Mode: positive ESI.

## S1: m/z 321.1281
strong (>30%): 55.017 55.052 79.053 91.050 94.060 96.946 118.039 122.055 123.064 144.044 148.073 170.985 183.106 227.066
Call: Fragments with one fitting formula: 55.052 C4H7+, 55.017 C3H3O+. No confident formula. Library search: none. RT 1.3 min.

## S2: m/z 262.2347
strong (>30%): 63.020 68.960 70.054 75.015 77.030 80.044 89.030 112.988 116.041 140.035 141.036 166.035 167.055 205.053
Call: Tentative composition C14H32NO3+. A better scan would help confirm this. Some main peaks are unassigned, so the spectrum may be mixed. RT 1.4 min.

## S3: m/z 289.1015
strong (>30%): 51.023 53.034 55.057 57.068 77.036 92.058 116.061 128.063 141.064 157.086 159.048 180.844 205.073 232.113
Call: Fragments with one fitting formula: 57.068 C4H9+, 51.023 C4H3+. No confident formula. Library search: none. RT 1.3 min.

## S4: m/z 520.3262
strong (>30%): 89.058 [C4H9O2+ from *CCOCCO]
medium (5-30%): 55.016 [C3H3O+] 59.048 [C3H7O+] 87.043 [C4H7O2+] 99.044 [C5H7O2+] 106.072 147.102 [C7H15O3+] 240.136 [C16H18NO+] 280.062 302.097 363.911
weak (<5%): 233.089
Call: Likely undecaethylene glycol, OCCOCCOCCOCCOCCOCCOCCOCCOCCOCCOCCO (C22H46O12, [M+NH4]+). A better scan would help confirm this. (p = 0.77). RT 1.1 min.
Chance of each structure for C22H46O12 [M+NH4]+: undecaethylene glycol, OCCOCCOCCOCCOCCOCCOCCOCCOCCOCCOCCO 77%; other 23%

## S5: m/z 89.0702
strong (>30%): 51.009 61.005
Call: Tentative composition C3H9N2O+. A better scan would help confirm this. Some main peaks are unassigned, so the spectrum may be mixed. RT 1.5 min.

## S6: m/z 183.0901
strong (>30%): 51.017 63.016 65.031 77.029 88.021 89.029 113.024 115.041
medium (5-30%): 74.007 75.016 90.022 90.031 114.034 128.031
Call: Tentative composition C12H11N2+. A better scan would help confirm this. Some main peaks are unassigned, so the spectrum may be mixed. RT 1.1 min.

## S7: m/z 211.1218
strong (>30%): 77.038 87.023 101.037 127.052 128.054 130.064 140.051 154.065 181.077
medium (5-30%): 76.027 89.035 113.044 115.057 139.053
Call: Ion formula C14H15N2+; adduct and structure open. A better scan would help confirm this. RT 1.3 min.

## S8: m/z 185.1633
strong (>30%): 51.022 [C4H3+] 63.022 [C5H3+] 75.019 77.038 [C6H5+] 91.053 [C7H7+ (loss of C3H14N2O)] 127.057
medium (5-30%): 55.054 [C4H7+] 55.937 56.961 89.038 [C7H5+ (loss of C3H16N2O)]
weak (<5%): 80.050
Call: Tentative composition C10H21N2O+. A better scan would help confirm this. (p = 0.72). RT 1.2 min.

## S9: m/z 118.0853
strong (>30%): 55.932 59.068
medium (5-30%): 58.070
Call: Tentative composition C5H12NO2+. Some main peaks are unassigned, so the spectrum may be mixed. RT 1.3 min.

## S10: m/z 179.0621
strong (>30%): 53.012 [C2HN2+] 63.024 [C5H3+] 68.979 [C3HS+] 81.988 94.995 [C5H3S+ (loss of C4H8N2)] 108.001 127.052
medium (5-30%): 53.038 [C4H5+] 65.038 [C5H5+] 68.023 69.988 92.980 97.010 [C5H5S+ (loss of C4H6N2)] 109.011 [C6H5S+ (loss of C3H6N2)]
Call: Tentative composition C9H11N2S+. (p = 0.61). RT 1.2 min.

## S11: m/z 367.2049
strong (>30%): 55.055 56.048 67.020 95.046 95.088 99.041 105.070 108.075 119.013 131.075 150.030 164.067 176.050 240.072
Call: Fragments with one fitting formula: 105.070 C8H9+, 56.048 C3H6N+, 55.055 C4H7+. No confident formula. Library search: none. RT 1.5 min.

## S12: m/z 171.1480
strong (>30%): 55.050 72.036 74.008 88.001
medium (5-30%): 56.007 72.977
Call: Ion formula C9H19N2O+; adduct and structure open. A better scan would help confirm this. Some main peaks are unassigned, so the spectrum may be mixed. RT 1.5 min.

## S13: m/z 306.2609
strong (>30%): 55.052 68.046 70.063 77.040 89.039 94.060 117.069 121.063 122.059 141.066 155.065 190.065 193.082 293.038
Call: Tentative composition C16H36NO4+. A better scan would help confirm this. Some main peaks are unassigned, so the spectrum may be mixed. RT 1.4 min.

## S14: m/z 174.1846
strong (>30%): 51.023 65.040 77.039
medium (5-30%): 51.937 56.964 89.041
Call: Tentative composition C10H24NO+. RT 1.4 min.

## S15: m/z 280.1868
strong (>30%): 94.065 [C6H8N+]
medium (5-30%): 51.022 [C4H3+] 65.037 67.051 77.037 [C6H5+] 80.048 [C5H6N+] 89.035 95.065 108.077 122.059 [C7H8NO+] 123.064 134.051 136.073 160.079
Call: Likely formula C16H25NO3 ([M+H]+, ion C16H26NO3+). A better scan would help confirm this. (p = 0.79). RT 1.4 min.

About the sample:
Species: Antarctic bacteria
MS platform: Agilent QTOF
Run details: treatment: lipopolysaccharide (LPS); medium: ISP4
Project: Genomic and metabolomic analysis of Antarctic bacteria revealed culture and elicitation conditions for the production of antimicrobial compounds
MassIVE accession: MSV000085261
